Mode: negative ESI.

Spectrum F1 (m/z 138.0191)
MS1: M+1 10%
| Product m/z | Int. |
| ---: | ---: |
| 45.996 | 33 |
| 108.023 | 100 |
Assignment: The ion is C6H4NO3-. This scan alone may not settle the call. Much of the strong signal is not assigned to this ion. Observed at 374 s. CE 30.

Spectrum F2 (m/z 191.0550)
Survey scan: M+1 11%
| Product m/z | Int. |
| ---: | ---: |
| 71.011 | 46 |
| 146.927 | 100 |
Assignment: Ion formula probably C7H11O6-. This scan alone may not settle the call. Much of the strong signal is not assigned to this ion. Observed at 374 s. CE 30.

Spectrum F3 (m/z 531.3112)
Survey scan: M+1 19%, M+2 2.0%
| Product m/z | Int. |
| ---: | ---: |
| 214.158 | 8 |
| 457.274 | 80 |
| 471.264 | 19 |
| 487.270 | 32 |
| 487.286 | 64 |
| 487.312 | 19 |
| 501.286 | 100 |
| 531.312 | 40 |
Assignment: Ranked ion formulas (unconfirmed): C26H47N2O7S-, score 0.35. Observed at 375 s. CE 30.

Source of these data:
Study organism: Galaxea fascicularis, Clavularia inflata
MS platform: ABI Sciex 6600 TripleTOF
Material: whole coral holobiont
Treatment: control (27 °C)
Method: HILIC, negative mode
Time: 72 h
This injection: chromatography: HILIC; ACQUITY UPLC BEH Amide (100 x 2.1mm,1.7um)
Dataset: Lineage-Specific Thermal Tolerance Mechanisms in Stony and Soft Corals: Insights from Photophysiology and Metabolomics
